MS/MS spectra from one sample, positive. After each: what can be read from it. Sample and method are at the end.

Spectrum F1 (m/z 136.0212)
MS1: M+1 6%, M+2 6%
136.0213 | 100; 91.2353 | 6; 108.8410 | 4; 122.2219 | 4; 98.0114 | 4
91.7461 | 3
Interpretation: Ion formula C7H6NS+; adduct and structure open. This scan alone may not settle the call. Observed at 17.5 min. Energy setting: 35.

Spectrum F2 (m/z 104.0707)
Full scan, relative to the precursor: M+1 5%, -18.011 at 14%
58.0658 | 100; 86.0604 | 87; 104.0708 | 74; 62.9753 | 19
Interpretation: Best ion formula, uncertain: C4H10NO2+. Observed at 17.5 min. Energy setting: 35.
Fragment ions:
- 58.0658 C3H8N+ (CH2O2 lost)
- 86.0604 C4H8NO+ (H2O lost)
- 104.0708 C4H10NO2+ (precursor)
Chance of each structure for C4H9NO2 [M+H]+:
- 1-amino-1-hydroxybutan-2-one, CCC(=O)C(N)O 22%
- N-(2-hydroxypropan-2-yl)formamide, CC(C)(O)NC=O 6%
- 3-aminoisobutanoic acid, CC(CN)C(=O)O 3%
- none of these 69%

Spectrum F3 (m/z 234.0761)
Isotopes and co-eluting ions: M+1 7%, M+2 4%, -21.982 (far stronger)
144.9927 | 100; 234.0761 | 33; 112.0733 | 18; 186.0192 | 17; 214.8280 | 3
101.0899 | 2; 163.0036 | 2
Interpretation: [M+Na]+ of C7H17NO4S; best candidate, uncertain: C[N+](C)(CCO)CCCS(=O)(=O)[O-]. Class: Organic sulfonic acids and derivatives. Observed at 17.5 min. Energy setting: 35.
Fragment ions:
- 112.0733 C4H11NNaO+ (C3H6O3S lost)
- 144.9927 C3H6NaO3S+ (C4H11NO lost)
- 234.0761 C7H17NNaO4S+ (precursor)
Chance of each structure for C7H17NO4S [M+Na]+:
- C[N+](C)(CCO)CCCS(=O)(=O)[O-] 53%
- none of these 47%

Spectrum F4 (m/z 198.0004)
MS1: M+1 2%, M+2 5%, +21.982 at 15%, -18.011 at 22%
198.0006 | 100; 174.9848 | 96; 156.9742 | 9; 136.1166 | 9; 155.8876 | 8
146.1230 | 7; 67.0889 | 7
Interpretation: Reads as inorganic or metal-containing ion. Observed at 17.6 min. Energy setting: 35.

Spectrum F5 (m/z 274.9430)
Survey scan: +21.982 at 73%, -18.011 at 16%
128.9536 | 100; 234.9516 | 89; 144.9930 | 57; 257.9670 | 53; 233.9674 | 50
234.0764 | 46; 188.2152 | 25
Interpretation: Reads as inorganic or metal-containing ion. Observed at 17.7 min. Energy setting: 35.

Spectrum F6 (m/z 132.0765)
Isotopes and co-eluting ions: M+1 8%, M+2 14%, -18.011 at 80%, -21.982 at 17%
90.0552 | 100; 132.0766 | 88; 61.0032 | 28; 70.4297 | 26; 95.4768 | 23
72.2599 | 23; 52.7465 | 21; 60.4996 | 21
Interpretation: Likely Creatine, CN(CC(=O)O)C(=N)N (C4H9N3O2, [M+H]+). Class: Carboxylic acids and derivatives. This scan alone may not settle the call. Observed at 17.7 min. Energy setting: 35.
Fragment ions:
- 90.0552 C3H8NO2+ (CH2N2 lost)
- 132.0766 C4H10N3O2+ (precursor)
Chance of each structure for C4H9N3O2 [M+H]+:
- Creatine, CN(CC(=O)O)C(=N)N 84%
- none of these 16%

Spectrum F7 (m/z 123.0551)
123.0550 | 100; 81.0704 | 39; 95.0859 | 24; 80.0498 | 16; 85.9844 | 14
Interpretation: Best ion formula, uncertain: C6H7N2O+. The spectrum may be mixed. Observed at 17.8 min. Energy setting: 35.

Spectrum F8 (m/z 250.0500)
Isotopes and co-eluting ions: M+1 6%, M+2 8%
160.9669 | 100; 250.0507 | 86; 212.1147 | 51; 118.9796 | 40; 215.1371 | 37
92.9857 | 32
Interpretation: Reads as inorganic or metal-containing ion. Observed at 17.8 min. Energy setting: 35.

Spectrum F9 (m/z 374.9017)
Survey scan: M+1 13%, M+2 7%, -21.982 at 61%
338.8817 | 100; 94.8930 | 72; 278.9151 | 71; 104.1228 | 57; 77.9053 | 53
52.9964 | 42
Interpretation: Reads as inorganic or metal-containing ion. Observed at 17.8 min. Energy setting: 35.

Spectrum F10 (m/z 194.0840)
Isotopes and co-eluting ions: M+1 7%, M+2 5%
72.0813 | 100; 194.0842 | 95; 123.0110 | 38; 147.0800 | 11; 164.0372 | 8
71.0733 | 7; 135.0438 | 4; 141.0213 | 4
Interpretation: Best ion formula, uncertain: C7H16NO3S+. Observed at 18.0 min. Energy setting: 35.
Fragment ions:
- 72.0813 C4H10N+ (C3H6O3S lost)
- 123.0110 C3H7O3S+ (C4H9N lost)
- 164.0372 C5H10NO3S+ (C2H6 lost)
- 194.0842 C7H16NO3S+ (precursor)

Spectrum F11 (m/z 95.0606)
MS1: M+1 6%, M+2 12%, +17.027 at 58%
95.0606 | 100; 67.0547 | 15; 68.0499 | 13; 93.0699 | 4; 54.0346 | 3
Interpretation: Ion C5H7N2+, likely [M+H]+ of C5H6N2; structure open. Observed at 18.0 min. Energy setting: 35.

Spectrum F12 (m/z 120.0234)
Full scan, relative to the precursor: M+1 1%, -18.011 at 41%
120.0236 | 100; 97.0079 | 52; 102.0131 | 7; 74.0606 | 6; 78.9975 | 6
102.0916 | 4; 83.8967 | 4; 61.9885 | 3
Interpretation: Mass differences fit H2O to 102.0131. No formula scored well. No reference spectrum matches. Observed at 18.1 min. Energy setting: 35.

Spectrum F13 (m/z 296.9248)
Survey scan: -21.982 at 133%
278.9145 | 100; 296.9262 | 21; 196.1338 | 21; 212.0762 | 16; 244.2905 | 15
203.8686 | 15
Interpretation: Reads as inorganic or metal-containing ion. This scan alone may not settle the call. Observed at 18.1 min. Energy setting: 35.

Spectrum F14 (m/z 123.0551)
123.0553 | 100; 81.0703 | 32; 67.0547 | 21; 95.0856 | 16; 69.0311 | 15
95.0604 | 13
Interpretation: Best ion formula, uncertain: C6H7N2O+. The spectrum may be mixed. Observed at 18.1 min. Energy setting: 35.

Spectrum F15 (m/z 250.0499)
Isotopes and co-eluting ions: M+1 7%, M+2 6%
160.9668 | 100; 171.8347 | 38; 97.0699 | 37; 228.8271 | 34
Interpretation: Reads as inorganic or metal-containing ion. Observed at 18.1 min. Energy setting: 35.

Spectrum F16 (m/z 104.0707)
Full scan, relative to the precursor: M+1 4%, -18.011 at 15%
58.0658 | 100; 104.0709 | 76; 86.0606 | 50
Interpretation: Tentatively 3-aminoisobutanoic acid, CC(CN)C(=O)O or a related isomer (C4H9NO2, [M+H]+). Observed at 18.3 min. Energy setting: 35.
Fragment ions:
- 58.0658 C3H8N+ (CH2O2 lost)
- 86.0606 C4H8NO+ (H2O lost)
- 104.0709 C4H10NO2+ (precursor)
Chance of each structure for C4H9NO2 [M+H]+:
- 3-aminoisobutanoic acid, CC(CN)C(=O)O 50%
- none of these 50%

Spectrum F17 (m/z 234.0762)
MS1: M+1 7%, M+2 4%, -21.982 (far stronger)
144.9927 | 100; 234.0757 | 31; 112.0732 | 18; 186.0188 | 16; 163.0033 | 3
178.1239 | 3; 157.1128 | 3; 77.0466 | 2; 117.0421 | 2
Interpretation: [M+Na]+ of C7H17NO4S; best candidate, uncertain: C[N+](C)(CCO)CCCS(=O)(=O)[O-]. Class: Organic sulfonic acids and derivatives. Observed at 18.3 min. Energy setting: 35.
Fragment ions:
- 112.0732 C4H11NNaO+ (C3H6O3S lost)
- 144.9927 C3H6NaO3S+ (C4H11NO lost)
- 234.0757 C7H17NNaO4S+ (precursor)
Chance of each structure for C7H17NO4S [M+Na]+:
- C[N+](C)(CCO)CCCS(=O)(=O)[O-] 53%
- none of these 47%

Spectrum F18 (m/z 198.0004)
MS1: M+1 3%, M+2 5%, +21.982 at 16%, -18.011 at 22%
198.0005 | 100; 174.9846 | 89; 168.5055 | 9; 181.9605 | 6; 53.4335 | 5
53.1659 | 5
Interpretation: Reads as inorganic or metal-containing ion. This scan alone may not settle the call. Observed at 18.4 min. Energy setting: 35.

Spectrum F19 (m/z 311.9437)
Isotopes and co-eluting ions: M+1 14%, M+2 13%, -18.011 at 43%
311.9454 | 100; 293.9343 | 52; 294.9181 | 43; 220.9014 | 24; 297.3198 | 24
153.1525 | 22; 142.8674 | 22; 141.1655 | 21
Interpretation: Reads as inorganic or metal-containing ion. Observed at 18.4 min. Energy setting: 35.

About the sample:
Organism or sample type: Mus musculus
Acquired on: Thermo Q Exactive Orbitrap
Study design: Atlas of fetal mouse metabolism during mid-to-late gestation in normal and diabetic (Akita) pregnancy using 13C-glucose infusion. Fetal tissues were harvested at several embryonic days and infusion time points. This dataset covers placenta samples from wild type and Akita dams.
Sample metadata: material: placenta; method: HILIC, polarity switching, 13C-glucose tracing; genotype: Akita (diabetic dam); chromatography: HILIC; SeQuant ZIC-HILIC (150 x 2.1mm,5um)
Title: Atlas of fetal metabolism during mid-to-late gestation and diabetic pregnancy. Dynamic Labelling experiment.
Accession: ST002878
